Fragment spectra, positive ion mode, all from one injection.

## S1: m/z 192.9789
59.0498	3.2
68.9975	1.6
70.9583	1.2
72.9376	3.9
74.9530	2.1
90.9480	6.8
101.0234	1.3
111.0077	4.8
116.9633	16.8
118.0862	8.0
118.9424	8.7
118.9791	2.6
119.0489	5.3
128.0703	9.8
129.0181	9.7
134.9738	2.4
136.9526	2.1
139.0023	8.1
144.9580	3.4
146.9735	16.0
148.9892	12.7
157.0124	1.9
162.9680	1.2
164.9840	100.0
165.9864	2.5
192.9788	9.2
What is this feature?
Reads as iron adduct ion (FeC4H9O5+). Observed at 2.0 min.

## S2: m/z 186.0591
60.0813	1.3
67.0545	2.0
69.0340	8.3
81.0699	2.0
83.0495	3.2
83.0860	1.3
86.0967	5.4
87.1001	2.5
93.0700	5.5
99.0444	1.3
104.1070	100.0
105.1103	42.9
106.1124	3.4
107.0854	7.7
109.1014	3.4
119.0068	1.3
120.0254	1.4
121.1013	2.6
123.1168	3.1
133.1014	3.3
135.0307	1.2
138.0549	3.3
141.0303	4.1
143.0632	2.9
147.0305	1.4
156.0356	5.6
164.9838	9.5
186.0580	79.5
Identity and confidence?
By mass alone: 107.0854 C8H11+, 93.0700 C7H9+, 69.0340 C4H5O+. Observed at 1.9 min.

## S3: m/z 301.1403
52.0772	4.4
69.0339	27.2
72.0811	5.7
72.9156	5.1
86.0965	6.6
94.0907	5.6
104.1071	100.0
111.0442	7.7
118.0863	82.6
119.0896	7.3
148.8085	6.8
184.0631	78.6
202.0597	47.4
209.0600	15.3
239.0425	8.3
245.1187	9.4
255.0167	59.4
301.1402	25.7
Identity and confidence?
By mass alone: 118.0863 C5H12NO2+, 111.0442 C6H7O2+, 104.1071 C5H14NO+, 86.0965 C5H12N+, 72.0811 C4H10N+, 69.0339 C4H5O+. Observed at 2.0 min.

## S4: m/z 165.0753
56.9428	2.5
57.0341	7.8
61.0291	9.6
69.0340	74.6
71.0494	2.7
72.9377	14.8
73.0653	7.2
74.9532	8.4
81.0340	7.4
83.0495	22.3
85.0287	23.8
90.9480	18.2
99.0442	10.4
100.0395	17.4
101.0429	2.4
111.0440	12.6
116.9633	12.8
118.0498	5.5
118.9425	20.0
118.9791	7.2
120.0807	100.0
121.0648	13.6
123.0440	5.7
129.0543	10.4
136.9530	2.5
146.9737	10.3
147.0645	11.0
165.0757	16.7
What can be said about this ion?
Precursor loses H2O to 147.0645, 2 H2O to 129.0543, 3 H2O to 111.0440. By mass alone: 118.0498 C4H8NO3+, 100.0395 C4H6NO2+, 99.0442 C5H7O2+, 73.0653 C4H9O+, 61.0291 C2H5O2+, 57.0341 C3H5O+. Observed at 2.0 min.

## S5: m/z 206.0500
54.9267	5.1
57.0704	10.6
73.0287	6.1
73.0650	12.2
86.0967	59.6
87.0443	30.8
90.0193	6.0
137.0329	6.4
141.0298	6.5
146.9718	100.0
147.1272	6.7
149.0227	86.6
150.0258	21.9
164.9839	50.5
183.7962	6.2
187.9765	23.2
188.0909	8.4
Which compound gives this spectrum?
By mass alone: 87.0443 C4H7O2+, 86.0967 C5H12N+, 73.0650 C4H9O+, 73.0287 C3H5O2+, 57.0704 C4H9+. Observed at 1.9 min.

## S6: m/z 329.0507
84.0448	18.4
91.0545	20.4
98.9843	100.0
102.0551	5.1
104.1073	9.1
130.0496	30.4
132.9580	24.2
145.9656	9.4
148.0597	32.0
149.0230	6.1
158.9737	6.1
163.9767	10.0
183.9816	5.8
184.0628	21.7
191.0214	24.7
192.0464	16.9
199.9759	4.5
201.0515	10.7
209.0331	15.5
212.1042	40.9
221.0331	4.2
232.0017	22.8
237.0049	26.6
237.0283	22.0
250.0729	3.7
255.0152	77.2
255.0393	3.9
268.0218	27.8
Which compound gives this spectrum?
By mass alone: 104.1073 C5H14NO+, 102.0551 C4H8NO2+, 91.0545 C7H7+, 84.0448 C4H6NO+. Observed at 1.9 min.

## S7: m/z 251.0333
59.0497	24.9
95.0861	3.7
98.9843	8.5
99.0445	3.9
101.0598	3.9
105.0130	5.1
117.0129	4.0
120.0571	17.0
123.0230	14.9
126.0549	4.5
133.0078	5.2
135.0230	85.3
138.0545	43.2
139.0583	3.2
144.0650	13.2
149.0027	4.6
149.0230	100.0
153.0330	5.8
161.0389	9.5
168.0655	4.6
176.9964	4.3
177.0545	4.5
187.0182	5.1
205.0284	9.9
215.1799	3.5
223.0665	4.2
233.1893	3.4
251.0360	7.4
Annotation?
By mass alone: 144.0650 C6H10NO3+, 59.0497 C3H7O+. Observed at 2.0 min.

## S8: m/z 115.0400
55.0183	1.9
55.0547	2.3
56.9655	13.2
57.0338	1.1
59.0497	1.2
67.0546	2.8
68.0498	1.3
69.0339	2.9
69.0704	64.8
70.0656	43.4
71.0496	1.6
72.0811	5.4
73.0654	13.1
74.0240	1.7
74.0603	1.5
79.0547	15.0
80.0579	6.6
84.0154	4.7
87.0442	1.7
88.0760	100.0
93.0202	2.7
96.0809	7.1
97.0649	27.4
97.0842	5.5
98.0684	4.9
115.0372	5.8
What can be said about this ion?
Unknown. Observed at 1.9 min.

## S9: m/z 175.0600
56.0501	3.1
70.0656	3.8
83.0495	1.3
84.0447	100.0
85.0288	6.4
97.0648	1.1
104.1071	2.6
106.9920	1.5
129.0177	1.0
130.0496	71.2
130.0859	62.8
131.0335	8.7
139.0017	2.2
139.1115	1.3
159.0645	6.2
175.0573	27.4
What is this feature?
By mass alone: 130.0496 C5H8NO3+, 85.0288 C4H5O2+, 84.0447 C4H6NO+. Observed at 1.9 min.

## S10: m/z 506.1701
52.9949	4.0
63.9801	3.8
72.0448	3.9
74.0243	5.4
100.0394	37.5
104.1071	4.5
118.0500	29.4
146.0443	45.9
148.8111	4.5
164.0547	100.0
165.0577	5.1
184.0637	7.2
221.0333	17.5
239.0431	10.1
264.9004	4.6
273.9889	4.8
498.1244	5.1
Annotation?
By mass alone: 118.0500 C4H8NO3+, 100.0394 C4H6NO2+, 74.0243 C2H4NO2+. Observed at 1.9 min.

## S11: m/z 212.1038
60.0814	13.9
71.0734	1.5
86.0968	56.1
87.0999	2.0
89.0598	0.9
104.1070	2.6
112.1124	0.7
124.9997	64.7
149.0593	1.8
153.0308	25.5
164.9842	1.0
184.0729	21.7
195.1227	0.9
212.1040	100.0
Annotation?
Likely 2-[ethoxy(hydroxy)phosphoryl]oxyethyl-trimethylazanium, CCOP(=O)(O)OCC[N+](C)(C)C (C7H19NO4P, [M]+). Observed at 2.0 min.
Ranked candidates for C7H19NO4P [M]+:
0.79 2-[ethoxy(hydroxy)phosphoryl]oxyethyl-trimethylazanium, CCOP(=O)(O)OCC[N+](C)(C)C
0.21 not listed
Fragment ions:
60.0814 = C3H10N+ protonated trimethylamine
86.0968 = C5H12N+
104.1070 = C5H14NO+ choline
124.9997 = C2H6O4P+ (C5H13N lost)
153.0308 = C4H10O4P+ (C3H9N lost)
184.0729 = C5H15NO4P+ phosphocholine head group
212.1040 = precursor

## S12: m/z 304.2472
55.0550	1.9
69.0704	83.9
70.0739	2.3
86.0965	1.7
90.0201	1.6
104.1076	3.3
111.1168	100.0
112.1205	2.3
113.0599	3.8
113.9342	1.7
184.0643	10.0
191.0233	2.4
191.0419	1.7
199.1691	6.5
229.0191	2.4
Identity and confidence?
Tentatively 2,2,4-Trimethyl-1,3-pentadienol diisobutyrate, CC(C)C(=O)OCC(C)(C)C(OC(=O)C(C)C)C(C)C (C16H30O4, [M+NH4]+). Class: Carboxylic acids and derivatives. Observed at 1.9 min.
Ranked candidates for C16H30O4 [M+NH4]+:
0.65 2,2,4-Trimethyl-1,3-pentadienol diisobutyrate, CC(C)C(=O)OCC(C)(C)C(OC(=O)C(C)C)C(C)C
0.04 (3-butanoyloxy-2,2,4-trimethylpentyl) butanoate, CCCC(=O)OCC(C)(C)C(OC(=O)CCC)C(C)C
0.31 not listed
Fragment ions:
69.0704 = C5H9+
111.1168 = C8H15+
199.1691 = C12H23O2+

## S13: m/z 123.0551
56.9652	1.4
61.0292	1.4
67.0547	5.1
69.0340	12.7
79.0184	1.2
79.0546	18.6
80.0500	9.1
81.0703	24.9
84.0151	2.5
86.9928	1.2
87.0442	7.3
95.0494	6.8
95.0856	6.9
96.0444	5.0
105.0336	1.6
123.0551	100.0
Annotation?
The ion is C6H7N2O+. Observed at 2.0 min.

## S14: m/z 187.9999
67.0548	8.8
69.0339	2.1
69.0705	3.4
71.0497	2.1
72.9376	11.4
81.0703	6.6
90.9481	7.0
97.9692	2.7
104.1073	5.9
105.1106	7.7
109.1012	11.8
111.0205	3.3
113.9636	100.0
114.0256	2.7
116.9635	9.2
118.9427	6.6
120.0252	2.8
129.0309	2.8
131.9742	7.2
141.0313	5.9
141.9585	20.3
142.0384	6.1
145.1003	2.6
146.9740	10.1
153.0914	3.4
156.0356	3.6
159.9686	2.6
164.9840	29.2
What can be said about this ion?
Reads as iron adduct ion (FeC5H10NO3+). Observed at 2.0 min.

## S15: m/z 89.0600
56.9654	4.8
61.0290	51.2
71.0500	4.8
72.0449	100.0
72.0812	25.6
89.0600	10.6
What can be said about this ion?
The ion is C4H9O2+. A better scan would help confirm this. Some main peaks are unassigned, so the spectrum may be mixed. Observed at 1.9 min.

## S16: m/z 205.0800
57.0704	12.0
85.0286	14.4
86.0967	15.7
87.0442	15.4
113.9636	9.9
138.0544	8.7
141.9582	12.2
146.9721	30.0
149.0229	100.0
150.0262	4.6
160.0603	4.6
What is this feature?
Not annotated. Observed at 1.9 min.

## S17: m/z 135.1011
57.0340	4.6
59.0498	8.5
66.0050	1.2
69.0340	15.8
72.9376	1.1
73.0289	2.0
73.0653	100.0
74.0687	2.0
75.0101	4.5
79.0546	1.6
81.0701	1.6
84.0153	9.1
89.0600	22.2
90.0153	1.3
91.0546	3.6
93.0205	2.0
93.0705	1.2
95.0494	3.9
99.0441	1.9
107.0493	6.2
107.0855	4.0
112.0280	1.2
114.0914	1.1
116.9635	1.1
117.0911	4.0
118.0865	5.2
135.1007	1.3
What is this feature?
Likely 2-(2-Ethoxyethoxy)ethanol, CCOCCOCCO (C6H14O3, [M+H]+). Class: Organooxygen compounds. Observed at 1.9 min.
Ranked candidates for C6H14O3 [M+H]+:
0.76 2-(2-Ethoxyethoxy)ethanol, CCOCCOCCO
0.24 not listed
Fragment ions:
57.0340 = C3H5O+ (C3H10O2 lost)
59.0498 = C3H7O+ (C3H8O2 lost)
69.0340 = C4H5O+ (C2H10O2 lost)
73.0653 = C4H9O+ (C2H6O2 lost)
89.0600 = C4H9O2+ (C2H6O lost)
135.1007 = precursor

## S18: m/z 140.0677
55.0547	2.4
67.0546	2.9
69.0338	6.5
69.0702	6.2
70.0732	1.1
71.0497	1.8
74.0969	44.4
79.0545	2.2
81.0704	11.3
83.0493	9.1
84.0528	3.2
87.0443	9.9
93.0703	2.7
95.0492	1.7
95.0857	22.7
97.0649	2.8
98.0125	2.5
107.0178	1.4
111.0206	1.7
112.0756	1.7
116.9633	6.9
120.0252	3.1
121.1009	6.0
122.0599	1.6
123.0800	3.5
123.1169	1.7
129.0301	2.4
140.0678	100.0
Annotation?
Tentative composition C5H11NNaO2+. This spectrum alone may not be enough to confirm it. Observed at 1.9 min.

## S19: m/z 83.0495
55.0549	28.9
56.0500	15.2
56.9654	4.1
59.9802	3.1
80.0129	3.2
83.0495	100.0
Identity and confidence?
Precursor loses CO to 55.0549. By mass alone: 55.0549 C4H7+. Observed at 1.9 min.

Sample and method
Listed for the study as a whole: Bacteria, Fungi
Mass spectrometer: Q Exactive Plus
Material: building material coupon swab
Setting: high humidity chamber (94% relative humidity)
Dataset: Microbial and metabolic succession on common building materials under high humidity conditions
Keywords: metabolomics, built environment
Repository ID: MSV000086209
